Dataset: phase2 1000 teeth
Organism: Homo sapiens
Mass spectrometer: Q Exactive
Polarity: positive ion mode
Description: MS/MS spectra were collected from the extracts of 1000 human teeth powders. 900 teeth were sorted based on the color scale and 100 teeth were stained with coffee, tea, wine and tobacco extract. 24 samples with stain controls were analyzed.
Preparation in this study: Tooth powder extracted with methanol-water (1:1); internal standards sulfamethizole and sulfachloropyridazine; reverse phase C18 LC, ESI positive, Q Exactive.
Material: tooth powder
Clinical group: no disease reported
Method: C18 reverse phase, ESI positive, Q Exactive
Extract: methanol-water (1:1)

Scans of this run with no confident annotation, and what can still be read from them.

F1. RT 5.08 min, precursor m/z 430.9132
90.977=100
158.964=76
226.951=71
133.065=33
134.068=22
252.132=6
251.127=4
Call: Probably not a sample metabolite as such: salt cluster ion, C6H6O12Na7+.

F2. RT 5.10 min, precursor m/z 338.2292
338.230=100 "precursor"
116.071=17 "C5H10NO2+"
185.116=1 "C8H18NaO3+"
Call: [M+Na]+ of C17H33NO4; a weak lead is 3-hydroxy-2-(tetradecanoylamino)propanoic acid, CCCCCCCCCCCCCC(=O)NC(CO)C(=O)O or something close to it. This ion alone may not settle the call.

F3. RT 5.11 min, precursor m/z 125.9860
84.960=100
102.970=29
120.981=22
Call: Probably not a sample metabolite as such: calcium adduct ion, CaC3H4NO2+.

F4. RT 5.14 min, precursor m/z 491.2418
257.081=100 "C15H13O4+"
299.127=24 "C18H19O4+"
177.091=17 "C11H13O2+"
239.070=9 "C15H11O3+"
341.138=6 "C20H21O5+"
Call: Likely formula C30H34O6 ([M+H]+, ion C30H35O6+).

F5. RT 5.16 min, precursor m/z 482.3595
104.107=100 "C5H14NO+"
482.360=26 "precursor"
184.073=14 "C5H15NO4P+"
86.096=10 "C5H12N+"
125.000=6 "C2H6O4P+"
Call: Probably LPC O-16:0, C24H52NO6P, as [M+H]+.

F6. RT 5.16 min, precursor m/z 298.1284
116.053=100 "C5H10NS+"
88.022=35 "C3H6NS+"
298.127=13 "precursor"
148.025=8 "C5H10NS2+"
Call: Ion formula probably C15H24NOS2+.

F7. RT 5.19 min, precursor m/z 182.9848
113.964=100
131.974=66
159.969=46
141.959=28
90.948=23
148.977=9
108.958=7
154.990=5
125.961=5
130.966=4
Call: Probably not a sample metabolite as such: iron adduct ion, FeC5H7N2O2+.

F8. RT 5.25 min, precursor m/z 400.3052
271.154=100 "C14H23O5+"
121.065=44 "C8H9O+"
165.091=32 "C10H13O2+"
89.060=30
133.086=18
383.279=13 "C22H39O5+ (loss of NH3)"
209.117=9 "C12H17O3+"
177.112=5
147.080=5 "C10H11O+"
277.215=4
133.065=4 "C9H9O+"
Call: [M+NH4]+ of C22H38O5, probably Triton X-45(n=4), CC(C)(C)CC(C)(C)c1ccc(OCCOCCOCCOCCO)cc1. Likely class: Benzene and substituted derivatives.
Structure candidates for C22H38O5 [M+NH4]+, most likely first: 0.79 Triton X-45(n=4), CC(C)(C)CC(C)(C)c1ccc(OCCOCCOCCOCCO)cc1; 0.21 not listed

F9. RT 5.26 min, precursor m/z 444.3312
315.180=100 "C16H27O6+"
89.060=46
121.065=45 "C8H9O+"
133.086=40
165.091=32 "C10H13O2+"
427.306=30 "C24H43O6+ (loss of NH3)"
209.117=16 "C12H17O3+"
277.216=15
119.085=14 "C9H11+"
233.190=12 "C16H25O+"
177.112=8
Call: [M+NH4]+ of C24H42O6, probably CC(C)(C)CC(C)(C)c1ccc(OCCOCCOCCOCCOCCO)cc1. Likely class: Benzene and substituted derivatives.
Structure candidates for C24H42O6 [M+NH4]+, most likely first: 0.76 CC(C)(C)CC(C)(C)c1ccc(OCCOCCOCCOCCOCCO)cc1; 0.24 not listed

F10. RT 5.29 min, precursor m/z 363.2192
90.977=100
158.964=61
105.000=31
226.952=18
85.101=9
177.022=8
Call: Composition C18H35O5S+; not identified further. A better scan would help confirm this. Much of the strong signal is not assigned to this ion.

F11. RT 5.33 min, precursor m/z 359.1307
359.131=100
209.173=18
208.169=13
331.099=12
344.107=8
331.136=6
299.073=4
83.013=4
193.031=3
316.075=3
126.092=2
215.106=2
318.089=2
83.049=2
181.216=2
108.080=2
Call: Precursor loses CO to 331.136, C2H4 to 331.099. By mass alone: 126.092 C7H12NO+, 108.080 C7H10N+, 83.013 C4H3O2+. No formula scored well. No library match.

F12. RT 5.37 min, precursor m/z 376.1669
376.167=100 "precursor"
105.070=63 "C8H9+"
183.057=27 "C10H12ClO+"
322.180=7 "C21H24NO2+ (loss of H3ClO)"
219.057=3 "C13H12ClO+"
226.063=3 "C11H13ClNO2+"
Call: Likely formula C21H26ClNO3 ([M+H]+, ion C21H27ClNO3+). Likely class: Prenol lipids.

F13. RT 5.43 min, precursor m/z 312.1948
312.195=100 "precursor"
164.107=22 "C10H14NO+"
254.117=18 "C16H16NO2+ (loss of C4H10)"
282.149=12 "C18H20NO2+ (loss of C2H6)"
269.141=11 "C17H19NO2+•"
268.133=6 "C17H18NO2+ (loss of C3H8)"
270.149=5 "C17H20NO2+ (loss of C3H6)"
137.096=5 "C9H13O+"
297.172=4 "C19H23NO2+•"
136.076=3 "C8H10NO+"
284.164=3 "C18H22NO2+ (loss of C2H4)"
162.091=3 "C10H12NO+"
163.099=2 "C10H13NO+•"
176.107=2 "C11H14NO+"
240.102=2 "C15H14NO2+ (loss of C5H12)"
271.157=2
227.094=1
296.163=1 "C19H22NO2+ (loss of CH4)"
147.080=1 "C10H11O+"
119.086=1 "C9H11+"
109.101=1 "C8H13+"
149.096=1 "C10H13O+"
294.184=1 "C20H24NO+ (loss of H2O)"
226.086=1 "C14H12NO2+ (loss of C6H14)"
174.091=1 "C11H12NO+"
Call: [M+H]+ of C20H25NO2; a weak lead is CC1=CC(=O)C(C(C)C)=CC1=Nc1cc(C(C)C)c(O)cc1C or something close to it.
Structure candidates for C20H25NO2 [M+H]+, most likely first: 0.41 CC1=CC(=O)C(C(C)C)=CC1=Nc1cc(C(C)C)c(O)cc1C; 0.59 not listed

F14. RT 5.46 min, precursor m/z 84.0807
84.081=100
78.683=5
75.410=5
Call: Ion formula probably C5H10N+. A better scan would help confirm this.

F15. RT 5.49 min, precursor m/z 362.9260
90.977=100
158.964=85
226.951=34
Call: Reads as inorganic or metal-containing ion.

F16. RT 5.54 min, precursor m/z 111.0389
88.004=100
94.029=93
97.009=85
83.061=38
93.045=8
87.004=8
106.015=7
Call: No formula scored well. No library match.

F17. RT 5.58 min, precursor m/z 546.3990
89.060=100
133.086=74
121.065=41 "C8H9O+"
291.231=37 "C19H31O2+"
247.206=30 "C17H27O+"
165.091=30 "C10H13O2+"
529.373=27 "C29H53O8+ (loss of NH3)"
177.112=23
85.101=22 "C6H13+"
403.233=22 "C20H35O8+"
209.117=14 "C12H17O3+"
87.044=11 "C4H7O2+"
147.081=11 "C10H11O+"
335.258=7
93.070=7 "C7H9+"
163.111=5 "C11H15O+"
149.096=5 "C10H13O+"
546.399=4 "precursor"
Call: [M+NH4]+ of C29H52O8; a weak lead is CCCCCCCCCc1ccc(OCCOCCOCCOCCOCCOCCOCCO)cc1 or something close to it. Likely class: Benzene and substituted derivatives.
Structure candidates for C29H52O8 [M+NH4]+, most likely first: 0.22 CCCCCCCCCc1ccc(OCCOCCOCCOCCOCCOCCOCCO)cc1; 0.18 CCCCCCC(C)(C)c1ccc(OCCOCCOCCOCCOCCOCCOCCO)cc1; 0.60 not listed

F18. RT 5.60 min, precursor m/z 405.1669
133.065=100 "C9H9O+"
405.167=82 "precursor"
233.117=56 "C14H17O3+"
83.049=31 "C5H7O+"
Call: Ion formula probably C23H26NaO5+. A better scan would help confirm this.
Structure candidates for C23H26O5 [M+Na]+, most likely first: 0.13 COc1ccc(C2CC(=O)c3c(OC)cc(OC)c(CC=C(C)C)c3O2)cc1; 0.87 not listed

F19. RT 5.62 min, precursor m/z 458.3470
315.180=100 "C16H27O6+"
89.060=80
121.065=72 "C8H9O+"
133.086=62
165.091=53 "C10H13O2+"
441.321=29 "C25H45O6+ (loss of NH3)"
209.117=24 "C12H17O3+"
85.101=24 "C6H13+"
291.232=23
247.205=20 "C17H27O+"
177.112=11
147.080=11 "C10H11O+"
93.070=8 "C7H9+"
119.085=7 "C9H11+"
227.128=7 "C12H19O4+"
163.112=5 "C11H15O+"
271.155=5 "C14H23O5+"
Call: [M+NH4]+ of C25H44O6; a weak lead is CCCCCCCCCc1ccc(OCCOCCOCCOCCOCCO)cc1 or something close to it. Likely class: Benzene and substituted derivatives.
Structure candidates for C25H44O6 [M+NH4]+, most likely first: 0.28 CCCCCCC(C)(C)c1ccc(OCCOCCOCCOCCOCCO)cc1; 0.14 CCCCCCCCCc1ccc(OCCOCCOCCOCCOCCO)cc1; 0.58 not listed
